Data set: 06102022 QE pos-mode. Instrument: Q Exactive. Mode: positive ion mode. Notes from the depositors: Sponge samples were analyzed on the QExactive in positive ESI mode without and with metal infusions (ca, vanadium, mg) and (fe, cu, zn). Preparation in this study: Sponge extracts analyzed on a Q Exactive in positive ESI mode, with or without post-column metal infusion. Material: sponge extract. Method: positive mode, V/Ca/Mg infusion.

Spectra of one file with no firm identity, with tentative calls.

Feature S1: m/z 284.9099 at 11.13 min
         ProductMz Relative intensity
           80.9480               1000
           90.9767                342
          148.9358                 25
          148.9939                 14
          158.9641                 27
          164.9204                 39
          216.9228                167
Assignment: Likely inorganic or metal-containing ion.

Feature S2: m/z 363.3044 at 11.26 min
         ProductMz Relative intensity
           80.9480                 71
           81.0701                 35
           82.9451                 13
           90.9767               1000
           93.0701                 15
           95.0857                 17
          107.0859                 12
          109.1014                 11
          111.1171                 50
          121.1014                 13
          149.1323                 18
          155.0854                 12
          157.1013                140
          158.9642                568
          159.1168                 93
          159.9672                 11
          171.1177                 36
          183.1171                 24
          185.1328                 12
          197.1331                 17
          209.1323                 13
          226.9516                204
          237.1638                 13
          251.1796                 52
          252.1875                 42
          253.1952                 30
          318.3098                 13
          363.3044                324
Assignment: Ion formula probably C27H39+. A better scan would help confirm this. Some main peaks are unassigned, so the spectrum may be mixed.

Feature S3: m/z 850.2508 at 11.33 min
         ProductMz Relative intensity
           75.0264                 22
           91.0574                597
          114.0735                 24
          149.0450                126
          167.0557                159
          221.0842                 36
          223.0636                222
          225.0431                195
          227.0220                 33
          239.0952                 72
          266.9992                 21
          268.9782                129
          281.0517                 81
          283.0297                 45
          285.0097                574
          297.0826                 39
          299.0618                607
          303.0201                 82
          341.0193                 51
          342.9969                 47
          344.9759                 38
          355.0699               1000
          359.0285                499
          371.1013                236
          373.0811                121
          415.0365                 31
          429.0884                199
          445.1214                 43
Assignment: Likely siloxane background ion.

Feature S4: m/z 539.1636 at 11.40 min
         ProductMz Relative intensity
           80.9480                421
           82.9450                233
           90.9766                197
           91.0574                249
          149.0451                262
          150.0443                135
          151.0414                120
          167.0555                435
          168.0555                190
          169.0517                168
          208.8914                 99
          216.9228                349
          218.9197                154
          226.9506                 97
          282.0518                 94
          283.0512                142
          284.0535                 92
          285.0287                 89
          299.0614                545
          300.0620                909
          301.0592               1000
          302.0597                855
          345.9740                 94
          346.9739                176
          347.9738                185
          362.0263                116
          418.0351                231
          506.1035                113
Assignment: Low-mass fragments fit 168.0555 C10H6N3+, 149.0451 C5H9O5+.

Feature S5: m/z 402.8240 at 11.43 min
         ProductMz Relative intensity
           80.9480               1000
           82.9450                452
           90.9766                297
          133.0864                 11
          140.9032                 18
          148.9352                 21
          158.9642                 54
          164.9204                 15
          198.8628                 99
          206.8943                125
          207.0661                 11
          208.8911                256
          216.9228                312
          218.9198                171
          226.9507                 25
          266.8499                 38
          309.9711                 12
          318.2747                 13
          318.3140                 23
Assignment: Likely inorganic or metal-containing ion.

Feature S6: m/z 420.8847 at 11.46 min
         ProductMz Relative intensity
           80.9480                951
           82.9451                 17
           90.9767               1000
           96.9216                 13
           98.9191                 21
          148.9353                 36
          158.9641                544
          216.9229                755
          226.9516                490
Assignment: Likely inorganic or metal-containing ion.

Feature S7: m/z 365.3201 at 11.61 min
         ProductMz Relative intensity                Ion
           80.9480                 53
           81.0701                151            C6H9+
           82.9451                 27
           83.0857                 26           C6H11+
           90.9766                 20
           95.0856                 99           C7H11+
           97.1012                 31           C7H13+
          109.1013                 42           C8H13+
          111.1169                 20           C8H15+
          123.1171                 32           C9H15+
          142.0778                 17
          143.0854                 20          C11H11+
          145.1011                 18          C11H13+
          157.1012                415          C12H13+
          159.1169                264          C12H15+
          171.1172                 61          C13H15+
          173.1326                 17          C13H17+
          183.1171                 50          C14H15+
          185.1327                 25          C14H17+
          197.1328                 52          C15H17+
          199.1480                 26          C15H19+
          211.1485                 49          C16H19+
          213.1640                 28          C16H21+
          225.1644                 38          C17H21+
          239.1793                 24          C18H23+
          252.1870                 19
          253.1957                 25          C19H25+
          365.3203               1000        precursor
Assignment: Ion formula probably C27H41+.

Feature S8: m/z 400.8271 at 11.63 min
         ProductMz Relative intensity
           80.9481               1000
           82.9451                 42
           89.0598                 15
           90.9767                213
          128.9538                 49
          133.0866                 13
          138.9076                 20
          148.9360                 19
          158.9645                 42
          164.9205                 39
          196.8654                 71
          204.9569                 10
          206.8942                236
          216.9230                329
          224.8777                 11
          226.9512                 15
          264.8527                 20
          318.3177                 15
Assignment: Likely inorganic or metal-containing ion.

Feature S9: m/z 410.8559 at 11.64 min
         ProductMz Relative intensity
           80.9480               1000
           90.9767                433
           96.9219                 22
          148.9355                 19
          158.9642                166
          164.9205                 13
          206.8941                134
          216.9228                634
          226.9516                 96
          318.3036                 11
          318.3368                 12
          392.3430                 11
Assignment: Likely inorganic or metal-containing ion.

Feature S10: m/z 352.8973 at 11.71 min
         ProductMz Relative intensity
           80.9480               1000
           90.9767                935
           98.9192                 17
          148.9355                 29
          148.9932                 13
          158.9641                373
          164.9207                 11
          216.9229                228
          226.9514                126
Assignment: Likely inorganic or metal-containing ion.

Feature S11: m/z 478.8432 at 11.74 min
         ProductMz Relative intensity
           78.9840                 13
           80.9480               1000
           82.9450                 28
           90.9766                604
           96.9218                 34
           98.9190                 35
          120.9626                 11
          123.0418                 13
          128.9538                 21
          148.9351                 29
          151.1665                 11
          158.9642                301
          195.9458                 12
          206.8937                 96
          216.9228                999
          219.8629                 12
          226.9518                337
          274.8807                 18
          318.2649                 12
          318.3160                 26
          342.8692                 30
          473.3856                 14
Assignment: Likely inorganic or metal-containing ion.

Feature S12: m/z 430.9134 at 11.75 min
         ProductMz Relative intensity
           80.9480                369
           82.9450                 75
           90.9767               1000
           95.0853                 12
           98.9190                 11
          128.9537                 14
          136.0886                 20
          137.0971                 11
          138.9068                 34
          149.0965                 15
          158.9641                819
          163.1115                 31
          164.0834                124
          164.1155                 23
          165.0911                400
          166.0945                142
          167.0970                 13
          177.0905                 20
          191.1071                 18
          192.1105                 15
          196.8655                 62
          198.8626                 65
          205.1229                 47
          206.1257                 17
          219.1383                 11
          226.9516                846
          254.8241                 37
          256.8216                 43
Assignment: Likely inorganic or metal-containing ion.

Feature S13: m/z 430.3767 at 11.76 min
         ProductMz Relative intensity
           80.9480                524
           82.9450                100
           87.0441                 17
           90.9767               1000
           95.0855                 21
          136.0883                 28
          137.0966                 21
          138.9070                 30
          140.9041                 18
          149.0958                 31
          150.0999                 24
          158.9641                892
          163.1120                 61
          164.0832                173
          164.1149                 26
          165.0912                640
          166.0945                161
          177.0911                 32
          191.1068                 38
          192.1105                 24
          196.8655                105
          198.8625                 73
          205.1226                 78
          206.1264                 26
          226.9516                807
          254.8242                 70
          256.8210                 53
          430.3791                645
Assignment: Ion formula probably C29H49O2+. The selected precursor is its M+1 isotope peak.

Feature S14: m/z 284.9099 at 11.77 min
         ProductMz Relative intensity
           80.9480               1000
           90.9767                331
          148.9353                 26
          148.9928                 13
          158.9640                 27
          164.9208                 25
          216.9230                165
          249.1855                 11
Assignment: Likely inorganic or metal-containing ion.

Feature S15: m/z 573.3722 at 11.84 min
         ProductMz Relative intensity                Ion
          105.0701                 79            C8H9+
          119.0857                184           C9H11+
          121.1013                125           C9H13+
          131.0859                 78          C10H11+
          133.1015               1000          C10H13+
          143.0856                149          C11H11+
          145.1014                182          C11H13+
          147.0805                 93         C10H11O+
          149.0962                 74         C10H13O+
          157.1012                415          C12H13+
          158.1091                 89
          159.1171                 54          C12H15+
          169.1016                 70          C13H13+
          171.1169                282          C13H15+
          173.1328                403          C13H17+
          183.1172                 56          C14H15+
          195.1172                 50          C15H15+
          197.1331                 85          C15H17+
          199.1485                 96          C15H19+
          207.1168                 50          C16H15+
          209.1328                136          C16H17+
          221.1326                151          C17H17+
          223.1474                 70
          235.1484                 53          C18H19+
          237.1632                 54
          263.1794                 94          C20H23+
          265.1955                 55          C20H25+
          527.3686                 60          C40H47+
Assignment: Ion formula probably C41H49O2+.

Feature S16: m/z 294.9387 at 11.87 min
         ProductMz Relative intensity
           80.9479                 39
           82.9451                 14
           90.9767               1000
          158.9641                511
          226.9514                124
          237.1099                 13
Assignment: Likely inorganic or metal-containing ion.

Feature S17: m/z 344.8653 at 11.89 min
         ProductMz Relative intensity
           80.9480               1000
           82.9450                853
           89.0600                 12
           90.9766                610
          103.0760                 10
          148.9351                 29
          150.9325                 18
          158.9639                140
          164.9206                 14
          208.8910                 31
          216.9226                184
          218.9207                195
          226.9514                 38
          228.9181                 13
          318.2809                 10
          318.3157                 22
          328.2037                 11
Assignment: Likely inorganic or metal-containing ion.

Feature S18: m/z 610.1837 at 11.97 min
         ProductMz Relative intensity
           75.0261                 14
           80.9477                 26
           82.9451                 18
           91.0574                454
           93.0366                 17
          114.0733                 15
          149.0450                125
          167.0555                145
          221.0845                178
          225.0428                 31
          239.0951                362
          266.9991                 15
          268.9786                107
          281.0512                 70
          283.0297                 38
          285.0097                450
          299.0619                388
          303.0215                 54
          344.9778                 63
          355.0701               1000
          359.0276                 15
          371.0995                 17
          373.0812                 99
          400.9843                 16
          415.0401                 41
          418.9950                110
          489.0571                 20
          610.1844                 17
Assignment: Likely siloxane background ion.

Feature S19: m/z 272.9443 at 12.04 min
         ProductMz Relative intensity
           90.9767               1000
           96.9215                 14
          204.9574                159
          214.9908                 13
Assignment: Likely inorganic or metal-containing ion. A better scan would help confirm this.
